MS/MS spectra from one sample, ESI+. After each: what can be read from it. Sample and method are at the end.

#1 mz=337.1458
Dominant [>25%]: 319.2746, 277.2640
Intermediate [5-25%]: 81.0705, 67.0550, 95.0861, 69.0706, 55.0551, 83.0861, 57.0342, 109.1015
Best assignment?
By mass alone: 109.1015 C8H13+, 95.0861 C7H11+, 83.0861 C6H11+, 81.0705 C6H9+, 69.0706 C5H9+, 67.0550 C5H7+, 57.0342 C3H5O+. RT 862 s.

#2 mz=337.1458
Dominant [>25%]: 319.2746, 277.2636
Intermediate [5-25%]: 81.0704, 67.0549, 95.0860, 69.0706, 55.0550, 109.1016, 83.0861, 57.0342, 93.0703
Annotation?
By mass alone: 109.1016 C8H13+, 95.0860 C7H11+, 93.0703 C7H9+, 83.0861 C6H11+, 81.0704 C6H9+, 69.0706 C5H9+, 67.0549 C5H7+, 57.0342 C3H5O+, 55.0550 C4H7+. RT 862 s.

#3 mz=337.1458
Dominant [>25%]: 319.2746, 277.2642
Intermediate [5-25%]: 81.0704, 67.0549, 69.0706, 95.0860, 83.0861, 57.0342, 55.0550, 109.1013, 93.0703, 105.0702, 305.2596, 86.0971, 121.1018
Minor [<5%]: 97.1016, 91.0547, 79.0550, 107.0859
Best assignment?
By mass alone: 121.1018 C9H13+, 109.1013 C8H13+, 105.0702 C8H9+, 95.0860 C7H11+, 93.0703 C7H9+, 86.0971 C5H12N+, 83.0861 C6H11+, 81.0704 C6H9+, 69.0706 C5H9+, 67.0549 C5H7+, 57.0342 C3H5O+, 55.0550 C4H7+. RT 863 s.

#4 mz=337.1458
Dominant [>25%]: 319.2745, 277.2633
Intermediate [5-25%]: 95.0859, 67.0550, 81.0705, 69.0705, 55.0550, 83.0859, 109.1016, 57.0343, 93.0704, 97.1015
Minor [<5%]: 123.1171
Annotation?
By mass alone: 109.1016 C8H13+, 97.1015 C7H13+, 95.0859 C7H11+, 93.0704 C7H9+, 83.0859 C6H11+, 81.0705 C6H9+, 69.0705 C5H9+, 67.0550 C5H7+, 57.0343 C3H5O+, 55.0550 C4H7+. RT 868 s.

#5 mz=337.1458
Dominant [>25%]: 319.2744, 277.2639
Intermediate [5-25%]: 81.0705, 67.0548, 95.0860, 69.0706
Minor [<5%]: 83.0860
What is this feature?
By mass alone: 95.0860 C7H11+, 81.0705 C6H9+, 69.0706 C5H9+, 67.0548 C5H7+. RT 868 s.

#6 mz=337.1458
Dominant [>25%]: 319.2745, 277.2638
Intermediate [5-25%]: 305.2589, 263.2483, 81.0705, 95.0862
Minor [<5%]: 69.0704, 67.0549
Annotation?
By mass alone: 95.0862 C7H11+, 81.0705 C6H9+. RT 874 s.

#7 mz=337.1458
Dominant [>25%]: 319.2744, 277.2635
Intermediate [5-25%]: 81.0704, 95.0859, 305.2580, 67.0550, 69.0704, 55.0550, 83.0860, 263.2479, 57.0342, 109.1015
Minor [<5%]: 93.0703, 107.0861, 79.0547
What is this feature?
By mass alone: 109.1015 C8H13+, 95.0859 C7H11+, 83.0860 C6H11+, 81.0704 C6H9+, 69.0704 C5H9+, 67.0550 C5H7+, 57.0342 C3H5O+, 55.0550 C4H7+. RT 874 s.

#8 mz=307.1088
Dominant [>25%]: 86.0970 [C5H12N+], 95.0860 [C7H11+], 275.1526, 275.2502, 136.1127 [C9H14N+], 69.0705 [C5H9+], 265.7026, 279.2820, 57.0708 [C4H9+]
Annotation?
[M+Na]+ of C13H20N2O3S; best candidate, uncertain: Articaine, CCCNC(C)C(=O)Nc1c(C)csc1C(=O)OC. RT 882 s.
Structure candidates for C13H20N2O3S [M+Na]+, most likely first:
Articaine, CCCNC(C)C(=O)Nc1c(C)csc1C(=O)OC 0.69
not listed 0.31

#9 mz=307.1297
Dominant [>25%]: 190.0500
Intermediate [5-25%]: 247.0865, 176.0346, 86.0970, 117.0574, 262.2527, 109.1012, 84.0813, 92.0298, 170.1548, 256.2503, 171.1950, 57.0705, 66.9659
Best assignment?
Ranked ion formulas (unconfirmed): C15H19N2O5+ (score 0.08, explains 58%). By mass alone: 109.1012 C8H13+, 86.0970 C5H12N+, 84.0813 C5H10N+, 57.0705 C4H9+. RT 883 s.

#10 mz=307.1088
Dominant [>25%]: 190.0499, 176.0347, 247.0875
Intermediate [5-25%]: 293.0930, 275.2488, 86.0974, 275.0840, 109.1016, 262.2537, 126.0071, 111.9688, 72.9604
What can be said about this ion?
Losses from the precursor: CH4O to 275.0840, C2H4O2 to 247.0875. By mass alone: 109.1016 C8H13+. RT 884 s.

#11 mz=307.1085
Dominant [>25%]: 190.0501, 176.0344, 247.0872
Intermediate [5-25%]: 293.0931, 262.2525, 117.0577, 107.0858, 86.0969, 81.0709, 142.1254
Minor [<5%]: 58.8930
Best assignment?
Ranked ion formulas (unconfirmed): C18H15N2O3+ (score 0.26, explains 76%). Losses from the precursor: C2H4O2 to 247.0872. By mass alone: 107.0858 C8H11+, 86.0969 C5H12N+. RT 884 s.

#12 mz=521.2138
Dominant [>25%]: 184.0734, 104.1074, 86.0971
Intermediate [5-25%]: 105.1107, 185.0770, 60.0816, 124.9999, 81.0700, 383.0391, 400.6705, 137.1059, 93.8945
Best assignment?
By mass alone: 104.1074 C5H14NO+, 86.0971 C5H12N+, 81.0700 C6H9+, 60.0816 C3H10N+. Possible markers: 104.1074 (choline). RT 952 s.

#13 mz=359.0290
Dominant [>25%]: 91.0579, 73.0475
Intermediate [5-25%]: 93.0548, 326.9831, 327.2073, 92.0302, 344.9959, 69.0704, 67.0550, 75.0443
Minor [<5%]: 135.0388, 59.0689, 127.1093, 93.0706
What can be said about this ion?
By mass alone: 93.0548 C3H9O3+, 75.0443 C3H7O2+, 69.0704 C5H9+, 67.0550 C5H7+. RT 965 s.

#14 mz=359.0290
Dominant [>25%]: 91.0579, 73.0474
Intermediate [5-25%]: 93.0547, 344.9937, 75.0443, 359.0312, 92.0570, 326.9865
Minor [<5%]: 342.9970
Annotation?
By mass alone: 93.0547 C3H9O3+, 75.0443 C3H7O2+. RT 966 s.

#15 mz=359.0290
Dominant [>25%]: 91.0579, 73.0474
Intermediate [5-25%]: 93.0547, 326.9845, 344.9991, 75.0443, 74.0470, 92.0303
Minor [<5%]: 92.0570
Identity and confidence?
By mass alone: 93.0547 C3H9O3+, 75.0443 C3H7O2+. RT 968 s.

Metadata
Organism: Caenorhabditis elegans
Instrument: Q Exactive HF
Material: spent medium (exo-metabolome)
Method: MS2 acquisition: prm
Genotype: wild type (N2)
Title: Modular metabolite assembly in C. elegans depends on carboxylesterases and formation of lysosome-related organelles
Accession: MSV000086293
